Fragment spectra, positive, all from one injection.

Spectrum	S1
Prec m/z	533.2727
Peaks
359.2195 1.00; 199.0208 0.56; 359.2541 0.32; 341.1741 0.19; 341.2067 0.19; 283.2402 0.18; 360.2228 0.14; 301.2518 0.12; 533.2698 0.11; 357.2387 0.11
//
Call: C27H42NaO9+; most likely C27H42O9 as [M+Na]+. No structure assigned. A better scan would help confirm this. Eluted at 258 s.
Assigned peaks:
  199.0208 = C6H8NaO6+
  301.2518 = C21H33O+
  341.2067 = C20H30NaO3+ (C7H12O6 lost)
  357.2387 = C21H34NaO3+ (C6H8O6 lost)
  359.2541 = C21H36NaO3+ (C6H6O6 lost)
  533.2698 = C27H42NaO9+ (precursor)

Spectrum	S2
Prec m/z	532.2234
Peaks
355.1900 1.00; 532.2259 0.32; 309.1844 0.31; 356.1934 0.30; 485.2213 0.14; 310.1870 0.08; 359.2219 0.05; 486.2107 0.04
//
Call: C26H36NaO10+; most likely C26H36O10 as [M+Na]+. No structure assigned. The selected precursor is its M+1 isotope peak. Eluted at 329 s.

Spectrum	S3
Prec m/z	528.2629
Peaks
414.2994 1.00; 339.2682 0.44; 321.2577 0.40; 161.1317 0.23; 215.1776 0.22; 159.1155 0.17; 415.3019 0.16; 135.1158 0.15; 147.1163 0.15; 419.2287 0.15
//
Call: C26H42NO8S+; most likely C26H41NO8S as [M+H]+. No structure assigned. Likely class: Steroids and steroid derivatives. A better scan would help confirm this. Eluted at 266 s.
Assigned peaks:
  135.1158 = C10H15+
  147.1163 = C11H15+
  159.1155 = C12H15+
  161.1317 = C12H17+
  321.2577 = C24H33+
  339.2682 = C24H35O+ (C2H7NO7S lost)
  419.2287 = C23H33NO6+•

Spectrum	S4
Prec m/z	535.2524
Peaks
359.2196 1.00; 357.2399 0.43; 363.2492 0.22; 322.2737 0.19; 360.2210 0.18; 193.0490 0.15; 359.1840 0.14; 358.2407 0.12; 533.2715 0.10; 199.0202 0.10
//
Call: Best ion formula, uncertain: C26H40NaO10+. Eluted at 273 s.
Assigned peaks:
  193.0490 = C10H9O4+
  199.0202 = C6H8NaO6+
  359.1840 = C21H27O5+ (C5H13NaO5 lost)
  363.2492 = C20H36NaO4+ (C6H4O6 lost)

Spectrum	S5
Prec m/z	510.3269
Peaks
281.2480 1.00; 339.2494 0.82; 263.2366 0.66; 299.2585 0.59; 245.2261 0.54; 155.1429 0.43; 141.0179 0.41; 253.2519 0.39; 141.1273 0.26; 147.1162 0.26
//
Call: C24H48NO10+; most likely C24H44O10 as [M+NH4]+. No structure assigned. A better scan would help confirm this. Eluted at 321 s.
Assigned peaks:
  141.0179 = C6H5O4+
  141.1273 = C9H17O+
  147.1162 = C11H15+
  155.1429 = C10H19O+
  245.2261 = C18H29+
  253.2519 = C17H33O+
  263.2366 = C18H31O+
  281.2480 = C18H33O2+
  299.2585 = C18H35O3+

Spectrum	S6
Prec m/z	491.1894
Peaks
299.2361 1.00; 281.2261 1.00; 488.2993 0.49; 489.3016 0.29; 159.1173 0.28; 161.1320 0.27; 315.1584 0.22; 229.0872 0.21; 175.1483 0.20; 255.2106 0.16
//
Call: C23H32NaO10+; most likely C23H32O10 as [M+Na]+. No structure assigned. A better scan would help confirm this. Eluted at 263 s.
Assigned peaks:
  159.1173 = C12H15+
  161.1320 = C12H17+
  175.1483 = C13H19+
  255.2106 = C19H27+
  315.1584 = C19H23O4+ (C4H9NaO6 lost)

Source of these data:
Organism: Homo sapiens
MS platform: maXis
This injection: material: urine; clinical group: pregnant; treatment: before probiotic supplement; method: C18 RP-UHPLC, positive, Bruker maXis Impact
Title: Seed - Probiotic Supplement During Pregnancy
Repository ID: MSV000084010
